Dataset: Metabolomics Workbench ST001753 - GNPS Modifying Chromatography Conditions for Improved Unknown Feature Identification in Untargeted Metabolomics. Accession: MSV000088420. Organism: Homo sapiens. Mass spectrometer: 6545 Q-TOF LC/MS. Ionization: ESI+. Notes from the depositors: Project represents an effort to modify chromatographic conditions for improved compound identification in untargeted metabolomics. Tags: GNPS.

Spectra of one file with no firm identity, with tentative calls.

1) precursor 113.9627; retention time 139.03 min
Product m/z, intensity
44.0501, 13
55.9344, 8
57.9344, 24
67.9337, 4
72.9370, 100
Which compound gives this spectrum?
Likely inorganic or metal-containing ion. Confidence 0.80.

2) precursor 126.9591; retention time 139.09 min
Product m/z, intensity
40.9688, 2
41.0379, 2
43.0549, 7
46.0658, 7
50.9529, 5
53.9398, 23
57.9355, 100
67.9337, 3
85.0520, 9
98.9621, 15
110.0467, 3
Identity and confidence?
Likely inorganic or metal-containing ion. Confidence 0.80.

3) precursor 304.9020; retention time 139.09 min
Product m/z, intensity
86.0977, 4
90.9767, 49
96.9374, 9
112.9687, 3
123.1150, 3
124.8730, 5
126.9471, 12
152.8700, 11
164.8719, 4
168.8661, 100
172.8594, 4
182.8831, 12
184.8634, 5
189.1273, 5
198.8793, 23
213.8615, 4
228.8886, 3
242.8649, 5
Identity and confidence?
Likely inorganic or metal-containing ion. Confidence 0.80.

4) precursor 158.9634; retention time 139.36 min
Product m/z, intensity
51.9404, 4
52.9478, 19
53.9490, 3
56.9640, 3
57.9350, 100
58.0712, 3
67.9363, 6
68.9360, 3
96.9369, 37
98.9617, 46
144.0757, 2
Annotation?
Likely inorganic or metal-containing ion. Confidence 0.80.

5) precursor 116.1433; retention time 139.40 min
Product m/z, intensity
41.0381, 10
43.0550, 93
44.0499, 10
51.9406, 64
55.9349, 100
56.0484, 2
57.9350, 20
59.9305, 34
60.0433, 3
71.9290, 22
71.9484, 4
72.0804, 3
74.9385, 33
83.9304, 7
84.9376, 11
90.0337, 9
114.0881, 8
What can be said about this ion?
Best ion formula, uncertain: C7H18N+. The call may need more than this one scan. Much of the strong signal is not assigned to this ion.

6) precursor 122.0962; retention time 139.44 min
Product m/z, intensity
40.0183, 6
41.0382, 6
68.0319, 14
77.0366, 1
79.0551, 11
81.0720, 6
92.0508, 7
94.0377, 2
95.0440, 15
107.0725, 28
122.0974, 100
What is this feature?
Main product ions: 41.0382 C3H5+, 40.0183 C2H2N+. Ion C8H12N+, likely [M+H]+ of C8H11N; structure open.

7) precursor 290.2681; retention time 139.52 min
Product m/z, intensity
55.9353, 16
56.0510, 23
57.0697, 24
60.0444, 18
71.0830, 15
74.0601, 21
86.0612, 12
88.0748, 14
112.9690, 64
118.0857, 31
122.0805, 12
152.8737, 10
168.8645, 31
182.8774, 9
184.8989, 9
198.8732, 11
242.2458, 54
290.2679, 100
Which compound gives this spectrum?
Best ion formula, uncertain: C16H36NO3+.

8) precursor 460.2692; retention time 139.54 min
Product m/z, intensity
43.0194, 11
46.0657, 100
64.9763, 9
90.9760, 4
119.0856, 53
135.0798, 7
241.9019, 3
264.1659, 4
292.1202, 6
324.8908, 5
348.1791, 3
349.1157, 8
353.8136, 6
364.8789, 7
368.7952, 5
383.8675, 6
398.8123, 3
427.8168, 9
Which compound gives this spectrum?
By mass alone: 135.0798 C9H11O+, 119.0856 C9H11+, 46.0657 C2H8N+. Tentative formulas, best first: C26H38NO6+ (37% of fragment height).

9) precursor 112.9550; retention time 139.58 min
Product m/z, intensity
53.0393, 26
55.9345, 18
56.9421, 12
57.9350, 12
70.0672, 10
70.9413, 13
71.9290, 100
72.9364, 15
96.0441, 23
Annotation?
Likely inorganic or metal-containing ion. Confidence 0.80.

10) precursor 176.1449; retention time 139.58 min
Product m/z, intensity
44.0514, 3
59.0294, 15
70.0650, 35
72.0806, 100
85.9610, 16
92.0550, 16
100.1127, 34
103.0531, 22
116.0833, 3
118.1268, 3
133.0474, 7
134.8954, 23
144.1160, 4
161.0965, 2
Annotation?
By mass alone: 72.0806 C4H10N+, 70.0650 C4H8N+. Often a marker: 70.0650 (proline immonium); isomers are possible.

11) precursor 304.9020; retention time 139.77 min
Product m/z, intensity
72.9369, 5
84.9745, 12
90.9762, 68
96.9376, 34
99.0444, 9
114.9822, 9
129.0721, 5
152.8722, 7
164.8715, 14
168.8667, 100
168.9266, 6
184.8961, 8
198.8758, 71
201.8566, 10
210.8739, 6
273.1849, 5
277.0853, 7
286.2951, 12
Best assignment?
Likely inorganic or metal-containing ion. Confidence 0.80.

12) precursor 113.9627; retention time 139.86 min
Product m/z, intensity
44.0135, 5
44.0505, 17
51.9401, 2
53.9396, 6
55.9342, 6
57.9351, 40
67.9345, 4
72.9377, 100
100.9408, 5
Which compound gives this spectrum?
Likely inorganic or metal-containing ion. Confidence 0.80.

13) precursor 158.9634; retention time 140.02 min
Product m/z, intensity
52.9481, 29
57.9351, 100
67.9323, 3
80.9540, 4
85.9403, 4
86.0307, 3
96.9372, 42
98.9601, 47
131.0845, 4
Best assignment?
Likely inorganic or metal-containing ion. Confidence 0.80.

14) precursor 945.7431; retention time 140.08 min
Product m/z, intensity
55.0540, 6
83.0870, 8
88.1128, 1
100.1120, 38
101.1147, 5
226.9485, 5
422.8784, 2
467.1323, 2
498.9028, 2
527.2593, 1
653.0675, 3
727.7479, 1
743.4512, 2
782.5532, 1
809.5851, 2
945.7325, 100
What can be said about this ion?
By mass alone: 100.1120 C6H14N+, 55.0540 C4H7+.

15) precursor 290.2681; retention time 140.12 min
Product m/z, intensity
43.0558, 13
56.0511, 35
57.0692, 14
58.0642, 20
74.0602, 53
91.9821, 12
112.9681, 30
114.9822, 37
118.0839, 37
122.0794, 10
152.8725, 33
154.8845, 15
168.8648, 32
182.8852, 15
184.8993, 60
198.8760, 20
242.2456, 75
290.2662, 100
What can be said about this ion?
By mass alone: 74.0602 C3H8NO+, 57.0692 C4H9+.

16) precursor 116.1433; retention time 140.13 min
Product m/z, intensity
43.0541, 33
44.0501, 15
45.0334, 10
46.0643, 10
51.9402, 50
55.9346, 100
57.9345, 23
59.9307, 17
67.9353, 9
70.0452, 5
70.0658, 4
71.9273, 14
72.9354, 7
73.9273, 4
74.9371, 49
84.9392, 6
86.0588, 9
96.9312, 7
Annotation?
Fragments: 46.0643 C2H8N+, 44.0501 C2H6N+, 43.0541 C3H7+. Ion C7H18N+, likely [M+H]+ of C7H17N; structure open. Much of the strong signal is not assigned to this ion.

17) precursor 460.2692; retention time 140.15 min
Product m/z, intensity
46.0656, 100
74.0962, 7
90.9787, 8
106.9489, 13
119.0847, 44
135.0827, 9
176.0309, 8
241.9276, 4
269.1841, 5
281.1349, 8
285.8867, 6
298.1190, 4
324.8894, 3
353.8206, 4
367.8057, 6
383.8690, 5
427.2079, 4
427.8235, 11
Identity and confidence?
By mass alone: 119.0847 C9H11+, 74.0962 C4H12N+, 46.0656 C2H8N+. Tentative formulas, best first: C26H38NO6+ (40% of fragment height).

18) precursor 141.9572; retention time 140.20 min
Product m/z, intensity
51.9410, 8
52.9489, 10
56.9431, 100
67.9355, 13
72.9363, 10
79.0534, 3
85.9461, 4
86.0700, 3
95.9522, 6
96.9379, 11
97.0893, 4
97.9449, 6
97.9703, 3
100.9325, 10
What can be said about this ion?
Likely inorganic or metal-containing ion. Confidence 0.80.

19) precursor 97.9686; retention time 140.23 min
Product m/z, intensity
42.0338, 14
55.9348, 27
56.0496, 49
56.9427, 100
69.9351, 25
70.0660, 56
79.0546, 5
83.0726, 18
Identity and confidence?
Likely inorganic or metal-containing ion. Confidence 0.80.

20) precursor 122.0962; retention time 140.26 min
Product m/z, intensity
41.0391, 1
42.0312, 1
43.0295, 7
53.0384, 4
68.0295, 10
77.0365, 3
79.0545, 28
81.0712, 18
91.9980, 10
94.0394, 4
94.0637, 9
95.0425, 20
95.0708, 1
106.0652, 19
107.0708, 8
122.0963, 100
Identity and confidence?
Precursor loses C2H4 to 94.0637. Peaks explained: 106.0652 C7H8N+, 79.0545 C6H7+, 53.0384 C4H5+. The ion is C8H12N+.

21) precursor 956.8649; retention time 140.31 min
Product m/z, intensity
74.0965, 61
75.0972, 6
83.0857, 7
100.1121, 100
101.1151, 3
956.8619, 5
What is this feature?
By mass alone: 100.1121 C6H14N+, 83.0857 C6H11+, 74.0965 C4H12N+.

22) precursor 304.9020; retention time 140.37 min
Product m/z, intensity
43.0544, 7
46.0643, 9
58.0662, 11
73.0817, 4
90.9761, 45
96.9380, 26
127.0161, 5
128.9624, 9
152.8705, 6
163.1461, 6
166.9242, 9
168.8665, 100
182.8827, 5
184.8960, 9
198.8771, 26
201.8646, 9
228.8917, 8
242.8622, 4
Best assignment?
Likely inorganic or metal-containing ion. Confidence 0.80.

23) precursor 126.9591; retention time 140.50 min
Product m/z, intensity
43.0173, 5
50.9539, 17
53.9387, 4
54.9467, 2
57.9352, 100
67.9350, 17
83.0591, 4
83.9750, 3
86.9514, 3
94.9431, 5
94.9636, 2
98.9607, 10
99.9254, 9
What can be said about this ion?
Likely inorganic or metal-containing ion. Confidence 0.80.

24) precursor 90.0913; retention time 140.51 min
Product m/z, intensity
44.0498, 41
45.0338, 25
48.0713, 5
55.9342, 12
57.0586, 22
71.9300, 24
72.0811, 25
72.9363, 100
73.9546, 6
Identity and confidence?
Precursor loses H2O to 72.0811, C2H7N to 45.0338, C2H6O to 44.0498. Main product ions: 45.0338 C2H5O+, 44.0498 C2H6N+. The ion is C4H12NO+. Much of the strong signal is not assigned to this ion.

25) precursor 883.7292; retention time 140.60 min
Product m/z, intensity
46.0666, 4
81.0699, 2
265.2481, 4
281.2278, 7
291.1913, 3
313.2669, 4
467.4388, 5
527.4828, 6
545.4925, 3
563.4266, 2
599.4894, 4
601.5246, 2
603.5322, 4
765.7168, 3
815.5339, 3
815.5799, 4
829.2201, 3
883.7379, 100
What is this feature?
By mass alone: 81.0699 C6H9+.
